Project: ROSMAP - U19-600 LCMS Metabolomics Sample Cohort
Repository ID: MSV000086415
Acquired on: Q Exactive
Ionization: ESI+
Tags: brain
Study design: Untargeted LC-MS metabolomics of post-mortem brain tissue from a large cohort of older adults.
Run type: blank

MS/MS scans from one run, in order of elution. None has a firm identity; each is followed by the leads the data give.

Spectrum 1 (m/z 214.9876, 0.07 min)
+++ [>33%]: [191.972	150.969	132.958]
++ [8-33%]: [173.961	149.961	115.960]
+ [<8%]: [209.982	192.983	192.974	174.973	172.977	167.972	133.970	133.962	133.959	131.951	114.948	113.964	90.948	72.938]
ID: Reads as inorganic or metal-containing ion.

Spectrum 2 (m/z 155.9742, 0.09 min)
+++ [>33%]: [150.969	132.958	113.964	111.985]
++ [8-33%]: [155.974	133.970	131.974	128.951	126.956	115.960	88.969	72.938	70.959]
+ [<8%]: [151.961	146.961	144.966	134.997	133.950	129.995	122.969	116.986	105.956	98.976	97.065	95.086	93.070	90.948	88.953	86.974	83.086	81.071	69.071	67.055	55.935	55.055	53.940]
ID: Reads as inorganic or metal-containing ion.

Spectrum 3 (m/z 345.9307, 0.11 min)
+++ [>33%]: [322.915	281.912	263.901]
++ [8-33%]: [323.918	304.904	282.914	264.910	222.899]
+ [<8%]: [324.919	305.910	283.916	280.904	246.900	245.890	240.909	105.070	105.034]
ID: Reads as inorganic or metal-containing ion.

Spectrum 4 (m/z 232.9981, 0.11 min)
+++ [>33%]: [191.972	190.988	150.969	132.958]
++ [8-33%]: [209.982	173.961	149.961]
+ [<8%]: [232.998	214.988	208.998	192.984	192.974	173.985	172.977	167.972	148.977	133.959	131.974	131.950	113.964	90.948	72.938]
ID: Reads as inorganic or metal-containing ion.

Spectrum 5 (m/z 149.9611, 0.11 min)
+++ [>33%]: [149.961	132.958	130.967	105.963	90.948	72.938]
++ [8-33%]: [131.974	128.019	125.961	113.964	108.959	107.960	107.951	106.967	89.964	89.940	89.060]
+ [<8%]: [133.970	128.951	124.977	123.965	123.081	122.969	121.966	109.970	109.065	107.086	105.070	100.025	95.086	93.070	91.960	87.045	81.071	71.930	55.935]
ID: Reads as inorganic or metal-containing ion.

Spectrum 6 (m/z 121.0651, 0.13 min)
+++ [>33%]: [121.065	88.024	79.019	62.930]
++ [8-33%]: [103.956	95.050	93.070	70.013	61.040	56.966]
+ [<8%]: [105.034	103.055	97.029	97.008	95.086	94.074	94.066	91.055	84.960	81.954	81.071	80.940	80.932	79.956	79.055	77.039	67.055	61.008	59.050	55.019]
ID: Composition C8H9O+; not identified further.

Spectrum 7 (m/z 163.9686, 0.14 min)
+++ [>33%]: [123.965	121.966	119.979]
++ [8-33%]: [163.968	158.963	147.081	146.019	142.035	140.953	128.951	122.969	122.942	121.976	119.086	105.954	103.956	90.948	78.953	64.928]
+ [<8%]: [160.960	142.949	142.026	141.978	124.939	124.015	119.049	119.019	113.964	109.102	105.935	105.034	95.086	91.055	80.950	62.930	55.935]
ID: Reads as inorganic or metal-containing ion.

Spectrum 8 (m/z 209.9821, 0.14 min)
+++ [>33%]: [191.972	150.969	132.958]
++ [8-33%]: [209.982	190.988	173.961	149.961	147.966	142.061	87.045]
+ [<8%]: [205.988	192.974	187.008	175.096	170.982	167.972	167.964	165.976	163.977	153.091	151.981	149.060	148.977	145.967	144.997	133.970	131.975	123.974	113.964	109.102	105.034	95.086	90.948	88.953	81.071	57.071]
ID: Reads as inorganic or metal-containing ion.
